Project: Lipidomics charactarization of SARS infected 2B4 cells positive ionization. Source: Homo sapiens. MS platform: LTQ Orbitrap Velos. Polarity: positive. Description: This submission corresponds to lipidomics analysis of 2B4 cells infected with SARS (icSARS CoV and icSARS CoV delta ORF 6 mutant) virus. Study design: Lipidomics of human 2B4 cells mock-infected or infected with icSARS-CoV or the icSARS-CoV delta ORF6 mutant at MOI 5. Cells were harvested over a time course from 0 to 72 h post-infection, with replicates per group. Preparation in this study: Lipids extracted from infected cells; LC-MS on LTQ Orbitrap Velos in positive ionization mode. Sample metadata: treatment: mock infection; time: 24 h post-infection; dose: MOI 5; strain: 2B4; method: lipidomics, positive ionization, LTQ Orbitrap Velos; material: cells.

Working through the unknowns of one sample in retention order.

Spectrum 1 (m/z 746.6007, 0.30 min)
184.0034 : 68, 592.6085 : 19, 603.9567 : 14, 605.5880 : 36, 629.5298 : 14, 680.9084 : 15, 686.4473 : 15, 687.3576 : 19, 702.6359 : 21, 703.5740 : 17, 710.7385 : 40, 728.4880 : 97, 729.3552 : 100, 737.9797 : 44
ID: Best ion formula, uncertain: C42H85NO7P+. Much of the strong signal is not assigned to this ion.

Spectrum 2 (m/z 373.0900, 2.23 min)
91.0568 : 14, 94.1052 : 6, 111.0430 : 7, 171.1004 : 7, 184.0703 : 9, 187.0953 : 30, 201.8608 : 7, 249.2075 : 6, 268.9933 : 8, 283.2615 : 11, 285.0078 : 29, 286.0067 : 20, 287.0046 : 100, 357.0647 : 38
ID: Small ions: 171.1004 C9H15O3+, 111.0430 C6H7O2+. Formula: undetermined. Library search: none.

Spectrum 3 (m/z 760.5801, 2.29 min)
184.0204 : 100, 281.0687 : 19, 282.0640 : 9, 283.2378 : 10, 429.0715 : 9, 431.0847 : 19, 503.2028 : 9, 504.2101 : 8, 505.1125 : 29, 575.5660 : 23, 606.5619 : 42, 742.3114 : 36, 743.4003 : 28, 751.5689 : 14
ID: Best ion formula, uncertain: C42H83NO8P+.

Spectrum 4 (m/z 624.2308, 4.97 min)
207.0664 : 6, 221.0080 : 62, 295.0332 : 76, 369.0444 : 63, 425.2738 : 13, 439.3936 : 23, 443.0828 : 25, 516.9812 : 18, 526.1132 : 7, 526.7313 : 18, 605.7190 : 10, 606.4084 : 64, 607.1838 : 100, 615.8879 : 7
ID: Reads as siloxane background ion. This scan alone may not settle the call. Confidence 0.93.

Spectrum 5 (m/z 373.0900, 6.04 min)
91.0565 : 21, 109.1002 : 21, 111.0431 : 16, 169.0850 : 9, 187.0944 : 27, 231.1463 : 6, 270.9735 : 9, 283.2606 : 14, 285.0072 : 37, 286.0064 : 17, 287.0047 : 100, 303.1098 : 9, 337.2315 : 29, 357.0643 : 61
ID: Small ions: 169.0850 C9H13O3+, 111.0431 C6H7O2+, 109.1002 C8H13+. Formula: undetermined. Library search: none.

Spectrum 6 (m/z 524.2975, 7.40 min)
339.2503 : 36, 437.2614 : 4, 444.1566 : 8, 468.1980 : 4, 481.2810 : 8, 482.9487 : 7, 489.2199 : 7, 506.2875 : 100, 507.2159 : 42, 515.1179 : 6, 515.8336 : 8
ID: Best ion formula, uncertain: C32H38N5O2+. Confidence 0.57.
Annotated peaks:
  506.2875 C32H36N5O+ (H2O lost)
  339.2503 C21H31N4+ (C11H7NO2 lost)

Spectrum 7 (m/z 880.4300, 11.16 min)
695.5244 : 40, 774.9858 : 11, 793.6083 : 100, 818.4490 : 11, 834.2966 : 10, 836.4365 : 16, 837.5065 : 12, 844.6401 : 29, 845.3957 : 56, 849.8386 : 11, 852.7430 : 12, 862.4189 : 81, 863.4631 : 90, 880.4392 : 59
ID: Precursor loses H2O to 862.4189, H2O + NH3 to 845.3957. Formula: undetermined. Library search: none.

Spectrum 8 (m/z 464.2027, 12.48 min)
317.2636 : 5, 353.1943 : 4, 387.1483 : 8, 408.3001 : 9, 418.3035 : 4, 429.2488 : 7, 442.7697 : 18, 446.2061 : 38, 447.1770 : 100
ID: Best ion formula, uncertain: C27H30NO6+. Confidence 0.55.
Annotated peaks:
  447.1770 C27H27O6+ (NH3 lost)

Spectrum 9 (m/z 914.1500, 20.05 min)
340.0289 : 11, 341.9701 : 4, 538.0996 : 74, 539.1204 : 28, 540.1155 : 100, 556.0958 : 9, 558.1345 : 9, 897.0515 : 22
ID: Best ion formula, uncertain: C30H43N7O18P3S+. Confidence 0.55.
Structure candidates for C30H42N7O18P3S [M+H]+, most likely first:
  32% Coumaroyl-CoA, CC(C)(COP(=O)(O)OP(=O)(O)OCC1OC(n2cnc3c(N)ncnc32)C(O)C1OP(=O)(O)O)C(O)C(=O)NCCC(=O)NCCSC(=O)C=Cc1ccc(O)cc1
  68% none of these

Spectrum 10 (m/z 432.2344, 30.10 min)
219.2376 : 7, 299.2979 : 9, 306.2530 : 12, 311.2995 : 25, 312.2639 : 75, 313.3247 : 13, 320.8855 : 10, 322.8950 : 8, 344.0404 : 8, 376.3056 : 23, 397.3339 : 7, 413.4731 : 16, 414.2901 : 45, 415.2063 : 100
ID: Best ion formula, uncertain: C24H34NO6+.

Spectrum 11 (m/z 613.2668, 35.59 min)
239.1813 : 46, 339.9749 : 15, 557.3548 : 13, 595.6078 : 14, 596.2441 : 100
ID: Formula: undetermined. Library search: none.

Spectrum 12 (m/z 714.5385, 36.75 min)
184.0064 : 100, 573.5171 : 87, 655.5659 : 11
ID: Best ion formula, uncertain: C40H77NO7P+. Confidence 0.58.
Annotated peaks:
  573.5171 C38H69O3+ (C2H8NO4P lost)

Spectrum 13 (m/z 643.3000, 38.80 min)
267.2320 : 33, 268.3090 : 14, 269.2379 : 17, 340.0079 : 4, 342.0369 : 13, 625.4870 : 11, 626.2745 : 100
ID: Precursor loses NH3 to 626.2745. Formula: undetermined. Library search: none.

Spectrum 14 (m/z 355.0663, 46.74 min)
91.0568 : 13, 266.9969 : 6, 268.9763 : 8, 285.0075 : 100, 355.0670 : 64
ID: Reads as siloxane background ion. Confidence 0.95.

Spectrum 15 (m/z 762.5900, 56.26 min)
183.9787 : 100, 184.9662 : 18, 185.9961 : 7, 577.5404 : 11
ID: A weak lead: PC 34:0, C42H84NO8P, [M+H]+. This scan alone may not settle the call. Confidence 0.68.
